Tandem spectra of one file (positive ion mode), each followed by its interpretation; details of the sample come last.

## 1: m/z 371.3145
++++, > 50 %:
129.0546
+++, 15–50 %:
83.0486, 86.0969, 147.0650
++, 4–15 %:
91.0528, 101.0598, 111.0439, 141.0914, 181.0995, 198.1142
By mass alone: 141.0914 C8H13O2+, 129.0546 C6H9O3+, 101.0598 C5H9O2+, 86.0969 C5H12N+. RT = 22.0 min

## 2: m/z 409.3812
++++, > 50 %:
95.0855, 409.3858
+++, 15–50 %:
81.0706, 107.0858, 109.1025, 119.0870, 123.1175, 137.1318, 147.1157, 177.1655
By mass alone: 137.1318 C10H17+, 123.1175 C9H15+, 107.0858 C8H11+, 95.0855 C7H11+, 81.0706 C6H9+. RT = 22.3 min

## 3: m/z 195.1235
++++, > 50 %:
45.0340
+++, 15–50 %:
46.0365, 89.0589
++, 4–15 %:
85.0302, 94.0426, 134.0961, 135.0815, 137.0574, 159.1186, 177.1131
Formula candidates: C9H15N4O+ (49% of fragment height). Top candidate: [M+H]+ of C9H14N4O. By mass alone: 134.0961 C9H12N+, 45.0340 C2H5O+. RT = 22.3 min

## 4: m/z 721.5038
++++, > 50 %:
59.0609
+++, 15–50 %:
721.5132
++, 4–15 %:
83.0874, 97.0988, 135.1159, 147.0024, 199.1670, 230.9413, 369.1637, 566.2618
By mass alone: 135.1159 C10H15+, 59.0609 C2H7N2+. RT = 22.4 min

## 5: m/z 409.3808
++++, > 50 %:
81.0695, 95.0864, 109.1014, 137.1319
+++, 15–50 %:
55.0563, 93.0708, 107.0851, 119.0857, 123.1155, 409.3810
The ion is C30H49+. A better scan would help confirm this. RT = 22.7 min.
Structure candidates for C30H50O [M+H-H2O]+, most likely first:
  6% Citrostadienol, CC=C(CCC(C)C1CCC2C3=CCC4C(C)C(O)CCC4(C)C3CCC21C)C(C)C
  5% C=C(C(C)C)C(CC)CC(C)C1CCC2C3CC=C4CC(O)CCC4(C)C3CCC12C
  89% none of these
Fragment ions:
  81.0695 C6H9+
  93.0708 C7H9+
  95.0864 C7H11+
  107.0851 C8H11+
  109.1014 C8H13+
  119.0857 C9H11+
  137.1319 C10H17+
  409.3810 precursor

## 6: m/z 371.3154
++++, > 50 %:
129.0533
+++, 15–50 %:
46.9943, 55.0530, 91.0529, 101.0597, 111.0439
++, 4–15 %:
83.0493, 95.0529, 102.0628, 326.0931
The ion is C22H43O4+. RT = 23.0 min

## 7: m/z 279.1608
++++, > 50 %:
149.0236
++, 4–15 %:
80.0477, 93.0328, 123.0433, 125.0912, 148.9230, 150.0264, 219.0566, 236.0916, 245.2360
Unassigned. RT = 23.9 min

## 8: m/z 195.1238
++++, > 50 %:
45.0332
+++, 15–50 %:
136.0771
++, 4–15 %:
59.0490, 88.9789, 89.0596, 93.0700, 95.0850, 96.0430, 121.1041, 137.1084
By mass alone: 89.0596 C4H9O2+, 59.0490 C3H7O+, 45.0332 C2H5O+. RT = 24.1 min

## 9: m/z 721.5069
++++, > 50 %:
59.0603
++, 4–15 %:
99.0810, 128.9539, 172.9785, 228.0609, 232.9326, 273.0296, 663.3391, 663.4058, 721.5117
By mass alone: 99.0810 C6H11O+, 59.0603 C2H7N2+. RT = 24.7 min

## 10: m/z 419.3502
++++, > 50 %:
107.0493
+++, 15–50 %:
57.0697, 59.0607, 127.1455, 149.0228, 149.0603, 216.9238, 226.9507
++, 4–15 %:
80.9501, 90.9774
Likely formula C27H46O3 ([M+H]+, ion C27H47O3+). Likely class: Fatty Acyls. A better scan would help confirm this. RT = 25.1 min.
Structure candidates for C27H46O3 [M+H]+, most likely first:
  29% octadecyl 3-(4-hydroxyphenyl)propanoate, CCCCCCCCCCCCCCCCCCOC(=O)CCc1ccc(O)cc1
  71% none of these
Fragment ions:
  57.0697 C4H9+
  107.0493 C7H7O+
  149.0603 C9H9O2+

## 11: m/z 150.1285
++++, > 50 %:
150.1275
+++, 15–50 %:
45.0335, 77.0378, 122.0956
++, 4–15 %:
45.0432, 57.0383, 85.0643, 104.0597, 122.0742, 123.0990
By mass alone: 122.0956 C8H12N+, 77.0378 C6H5+. RT = 27.6 min

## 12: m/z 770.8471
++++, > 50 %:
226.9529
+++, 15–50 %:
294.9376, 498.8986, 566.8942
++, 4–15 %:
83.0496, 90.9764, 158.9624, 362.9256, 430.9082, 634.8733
By mass alone: 83.0496 C5H7O+. RT = 27.6 min

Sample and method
Sample origin: Nepenthes x ventrata
Acquired on: Bruker Daltonics maXis series
Preparation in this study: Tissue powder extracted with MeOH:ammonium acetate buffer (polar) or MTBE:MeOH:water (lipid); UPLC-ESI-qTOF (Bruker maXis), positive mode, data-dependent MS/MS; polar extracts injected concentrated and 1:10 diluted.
Sample metadata: method: diluted 1:10 injection, positive mode; material: leaf blade; treatment: untreated (no prey); time: 0 h; extract: non-polar (MTBE)
Title: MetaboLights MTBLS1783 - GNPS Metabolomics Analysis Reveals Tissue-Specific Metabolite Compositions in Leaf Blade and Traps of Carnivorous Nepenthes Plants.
